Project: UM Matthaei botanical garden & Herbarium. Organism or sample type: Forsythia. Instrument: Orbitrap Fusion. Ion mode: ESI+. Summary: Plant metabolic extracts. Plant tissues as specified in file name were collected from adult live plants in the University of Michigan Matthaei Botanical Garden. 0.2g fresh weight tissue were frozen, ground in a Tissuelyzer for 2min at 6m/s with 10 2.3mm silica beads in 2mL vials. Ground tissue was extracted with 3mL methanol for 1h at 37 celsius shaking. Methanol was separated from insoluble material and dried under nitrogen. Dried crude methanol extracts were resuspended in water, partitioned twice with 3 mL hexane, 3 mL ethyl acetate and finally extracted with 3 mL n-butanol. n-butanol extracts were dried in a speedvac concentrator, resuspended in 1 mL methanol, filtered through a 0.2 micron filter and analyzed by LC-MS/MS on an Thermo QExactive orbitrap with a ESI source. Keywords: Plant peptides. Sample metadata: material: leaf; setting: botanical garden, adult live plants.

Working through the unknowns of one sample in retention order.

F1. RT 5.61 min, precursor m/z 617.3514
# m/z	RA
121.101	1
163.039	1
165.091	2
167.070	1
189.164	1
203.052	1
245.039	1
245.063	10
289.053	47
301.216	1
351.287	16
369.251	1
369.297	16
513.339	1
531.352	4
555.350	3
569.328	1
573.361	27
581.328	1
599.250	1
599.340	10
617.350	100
C29H54NaO12+; most likely C29H54O12 as [M+Na]+. No structure assigned.
Peaks: 165.091: C10H13O2+; 245.063: C8H14NaO7+; 289.053: C9H14NaO9+; 351.287: C20H40NaO3+; 369.297: C20H42NaO4+; 531.352: C26H52NaO9+ (C3H2O3 lost); 573.361: C28H54NaO10+ (CO2 lost); 599.340: C29H52NaO11+ (H2O lost); 617.350: precursor

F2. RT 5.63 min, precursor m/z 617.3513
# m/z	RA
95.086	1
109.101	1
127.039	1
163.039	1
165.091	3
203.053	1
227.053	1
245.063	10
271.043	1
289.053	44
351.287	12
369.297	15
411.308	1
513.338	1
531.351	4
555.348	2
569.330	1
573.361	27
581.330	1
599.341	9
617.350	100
C29H54NaO12+; most likely C29H54O12 as [M+Na]+. No structure assigned.
Peaks: 165.091: C10H13O2+; 289.053: C9H14NaO9+; 351.287: C20H40NaO3+; 369.297: C20H42NaO4+; 531.351: C26H52NaO9+ (C3H2O3 lost); 573.361: C28H54NaO10+ (CO2 lost); 599.341: C29H52NaO11+ (H2O lost); 617.350: precursor

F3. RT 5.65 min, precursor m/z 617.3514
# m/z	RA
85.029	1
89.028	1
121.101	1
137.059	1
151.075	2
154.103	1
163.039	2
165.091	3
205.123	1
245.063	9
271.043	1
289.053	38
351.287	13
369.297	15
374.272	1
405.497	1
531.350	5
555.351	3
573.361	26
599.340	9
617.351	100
C29H54NaO12+; most likely C29H54O12 as [M+Na]+. No structure assigned.
Peaks: 151.075: C9H11O2+; 163.039: C9H7O3+; 165.091: C10H13O2+; 289.053: C9H14NaO9+; 351.287: C20H40NaO3+; 369.297: C20H42NaO4+; 555.351: C28H52NaO9+ (CH2O3 lost); 573.361: C28H54NaO10+ (CO2 lost); 599.340: C29H52NaO11+ (H2O lost); 617.351: precursor

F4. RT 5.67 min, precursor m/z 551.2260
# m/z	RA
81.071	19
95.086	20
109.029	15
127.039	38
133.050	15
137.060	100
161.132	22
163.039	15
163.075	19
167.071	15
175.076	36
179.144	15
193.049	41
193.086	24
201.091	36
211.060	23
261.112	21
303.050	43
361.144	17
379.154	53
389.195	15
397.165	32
Ion formula probably C31H35O9+. A better scan would help confirm this.
Peaks: 81.071: C6H9+; 95.086: C7H11+; 109.029: C6H5O2+; 127.039: C6H7O3+; 133.050: C5H9O4+; 137.060: C8H9O2+; 161.132: C12H17+; 163.039: C9H7O3+; 163.075: C10H11O2+; 167.071: C9H11O3+; 175.076: C11H11O2+; 179.144: C12H19O+; 193.049: C10H9O4+; 193.086: C11H13O3+; 201.091: C13H13O2+; 211.060: C10H11O5+; 261.112: C15H17O4+; 303.050: C15H11O7+; 361.144: C23H21O4+; 379.154: C23H23O5+; 397.165: C23H25O6+

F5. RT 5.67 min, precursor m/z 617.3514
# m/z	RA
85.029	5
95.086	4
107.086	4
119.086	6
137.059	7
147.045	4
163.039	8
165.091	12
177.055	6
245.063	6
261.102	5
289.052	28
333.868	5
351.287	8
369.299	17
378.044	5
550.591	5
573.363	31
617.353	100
C29H54NaO12+; most likely C29H54O12 as [M+Na]+. No structure assigned. A better scan would help confirm this.
Peaks: 85.029: C4H5O2+; 95.086: C7H11+; 107.086: C8H11+; 119.086: C9H11+; 137.059: C8H9O2+; 147.045: C9H7O2+; 163.039: C9H7O3+; 165.091: C10H13O2+; 177.055: C10H9O3+; 245.063: C8H14NaO7+; 351.287: C20H40NaO3+; 369.299: C20H42NaO4+; 573.363: C28H54NaO10+ (CO2 lost); 617.353: precursor

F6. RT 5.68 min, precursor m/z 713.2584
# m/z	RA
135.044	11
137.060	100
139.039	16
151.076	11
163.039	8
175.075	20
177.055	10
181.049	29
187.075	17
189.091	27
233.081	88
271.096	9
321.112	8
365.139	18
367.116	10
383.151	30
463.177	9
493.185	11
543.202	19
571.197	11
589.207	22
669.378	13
Ion formula probably C40H41O12+.
Peaks: 135.044: C8H7O2+; 137.060: C8H9O2+; 139.039: C7H7O3+; 151.076: C9H11O2+; 163.039: C9H7O3+; 175.075: C11H11O2+; 177.055: C10H9O3+; 181.049: C9H9O4+; 187.075: C12H11O2+; 189.091: C12H13O2+; 233.081: C13H13O4+; 271.096: C16H15O4+; 321.112: C20H17O4+; 365.139: C22H21O5+; 383.151: C22H23O6+; 463.177: C27H27O7+; 543.202: C32H31O8+; 571.197: C33H31O9+; 589.207: C33H33O10+

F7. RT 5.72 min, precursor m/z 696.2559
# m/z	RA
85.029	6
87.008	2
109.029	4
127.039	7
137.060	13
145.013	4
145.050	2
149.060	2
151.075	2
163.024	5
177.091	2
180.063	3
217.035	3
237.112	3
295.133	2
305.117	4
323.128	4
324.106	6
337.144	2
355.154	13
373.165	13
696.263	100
Small ions: 145.050 C6H9O4+, 127.039 C6H7O3+, 109.029 C6H5O2+, 87.008 C3H3O3+, 85.029 C4H5O2+. Ranked ion formulas (unconfirmed): C38H38N3O10+ (score 0.12, explains 100%). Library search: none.

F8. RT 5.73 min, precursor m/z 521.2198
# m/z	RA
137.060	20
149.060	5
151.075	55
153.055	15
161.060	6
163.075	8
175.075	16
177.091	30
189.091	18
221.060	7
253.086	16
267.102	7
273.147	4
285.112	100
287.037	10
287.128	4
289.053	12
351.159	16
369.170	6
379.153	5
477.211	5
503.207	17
C30H33O8+; most likely C30H32O8 as [M+H]+. No structure assigned.
Peaks: 137.060: C8H9O2+; 149.060: C9H9O2+; 151.075: C9H11O2+; 153.055: C8H9O3+; 161.060: C10H9O2+; 163.075: C10H11O2+; 175.075: C11H11O2+; 177.091: C11H13O2+; 189.091: C12H13O2+; 221.060: C15H9O2+; 253.086: C16H13O3+; 267.102: C17H15O3+; 285.112: C17H17O4+; 287.128: C17H19O4+; 351.159: C22H23O4+; 369.170: C22H25O5+; 503.207: C30H31O7+ (H2O lost)

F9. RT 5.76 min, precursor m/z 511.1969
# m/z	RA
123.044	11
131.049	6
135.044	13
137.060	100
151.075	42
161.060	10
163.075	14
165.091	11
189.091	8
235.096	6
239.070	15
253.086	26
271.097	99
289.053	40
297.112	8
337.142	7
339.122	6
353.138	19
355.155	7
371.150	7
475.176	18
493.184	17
Ion formula probably C28H31O9+.
Peaks: 123.044: C7H7O2+; 131.049: C9H7O+; 135.044: C8H7O2+; 137.060: C8H9O2+; 151.075: C9H11O2+; 161.060: C10H9O2+; 163.075: C10H11O2+; 165.091: C10H13O2+; 189.091: C12H13O2+; 239.070: C15H11O3+; 253.086: C16H13O3+; 271.097: C16H15O4+; 353.138: C21H21O5+; 355.155: C21H23O5+; 371.150: C21H23O6+; 475.176: C28H27O7+ (2 H2O lost)

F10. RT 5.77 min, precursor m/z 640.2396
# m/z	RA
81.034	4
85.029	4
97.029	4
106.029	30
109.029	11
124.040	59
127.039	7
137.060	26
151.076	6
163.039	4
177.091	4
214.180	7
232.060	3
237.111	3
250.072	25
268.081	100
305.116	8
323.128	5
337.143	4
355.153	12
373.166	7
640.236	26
Small ions: 127.039 C6H7O3+, 124.040 C6H6NO2+, 109.029 C6H5O2+. No formula scored well. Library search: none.

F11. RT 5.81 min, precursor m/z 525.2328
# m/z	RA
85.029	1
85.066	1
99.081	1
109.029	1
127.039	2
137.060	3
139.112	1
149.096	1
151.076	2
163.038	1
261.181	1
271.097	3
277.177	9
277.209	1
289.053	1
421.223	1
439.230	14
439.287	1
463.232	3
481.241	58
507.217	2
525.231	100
C24H38NaO11+; most likely C24H38O11 as [M+Na]+. No structure assigned.
Peaks: 137.060: C8H9O2+; 271.097: C16H15O4+; 277.177: C15H26NaO3+; 439.230: C21H36NaO8+ (C3H2O3 lost); 463.232: C23H36NaO8+ (CH2O3 lost); 481.241: C23H38NaO9+ (CO2 lost); 525.231: precursor

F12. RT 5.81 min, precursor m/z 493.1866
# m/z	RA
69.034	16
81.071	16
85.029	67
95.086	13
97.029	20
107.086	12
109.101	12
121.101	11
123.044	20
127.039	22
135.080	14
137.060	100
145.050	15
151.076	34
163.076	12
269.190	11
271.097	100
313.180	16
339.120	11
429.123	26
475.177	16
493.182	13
Ion formula probably C28H29O8+.
Peaks: 69.034: C4H5O+; 81.071: C6H9+; 85.029: C4H5O2+; 95.086: C7H11+; 97.029: C5H5O2+; 107.086: C8H11+; 109.101: C8H13+; 121.101: C9H13+; 123.044: C7H7O2+; 127.039: C6H7O3+; 135.080: C9H11O+; 137.060: C8H9O2+; 145.050: C6H9O4+; 151.076: C9H11O2+; 163.076: C10H11O2+; 271.097: C16H15O4+; 313.180: C20H25O3+; 475.177: C28H27O7+ (H2O lost); 493.182: precursor

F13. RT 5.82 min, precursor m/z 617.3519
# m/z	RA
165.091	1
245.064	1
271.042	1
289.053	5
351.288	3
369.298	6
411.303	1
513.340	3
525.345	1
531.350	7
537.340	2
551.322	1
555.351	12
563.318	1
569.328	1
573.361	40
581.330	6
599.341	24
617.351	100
C29H54NaO12+; most likely C29H54O12 as [M+Na]+. No structure assigned.
Peaks: 289.053: C9H14NaO9+; 351.288: C20H40NaO3+; 369.298: C20H42NaO4+; 513.340: C26H50NaO8+; 537.340: C28H50NaO8+ (CH4O4 lost); 555.351: C28H52NaO9+ (CH2O3 lost); 573.361: C28H54NaO10+ (CO2 lost); 599.341: C29H52NaO11+ (H2O lost); 617.351: precursor

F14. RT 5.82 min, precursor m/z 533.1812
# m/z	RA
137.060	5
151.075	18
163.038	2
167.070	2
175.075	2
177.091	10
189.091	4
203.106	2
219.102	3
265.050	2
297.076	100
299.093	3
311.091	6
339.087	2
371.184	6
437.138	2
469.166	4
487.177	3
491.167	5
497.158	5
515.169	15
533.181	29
C30H29O9+; most likely C30H28O9 as [M+H]+. No structure assigned.
Peaks: 137.060: C8H9O2+; 151.075: C9H11O2+; 177.091: C11H13O2+; 189.091: C12H13O2+; 297.076: C17H13O5+; 311.091: C18H15O5+; 469.166: C29H25O6+ (CH2O2 + H2O lost); 533.181: precursor

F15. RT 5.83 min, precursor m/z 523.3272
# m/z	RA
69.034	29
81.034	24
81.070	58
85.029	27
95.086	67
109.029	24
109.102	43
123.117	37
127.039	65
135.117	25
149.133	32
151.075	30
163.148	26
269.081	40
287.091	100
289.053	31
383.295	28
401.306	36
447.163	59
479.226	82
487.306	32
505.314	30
Ion formula probably C29H47O8+. A better scan would help confirm this.
Peaks: 69.034: C4H5O+; 81.034: C5H5O+; 81.070: C6H9+; 85.029: C4H5O2+; 95.086: C7H11+; 109.029: C6H5O2+; 109.102: C8H13+; 123.117: C9H15+; 127.039: C6H7O3+; 135.117: C10H15+; 149.133: C11H17+; 151.075: C9H11O2+; 163.148: C12H19+; 269.081: C16H13O4+; 383.295: C26H39O2+; 401.306: C26H41O3+; 487.306: C29H43O6+ (2 H2O lost)
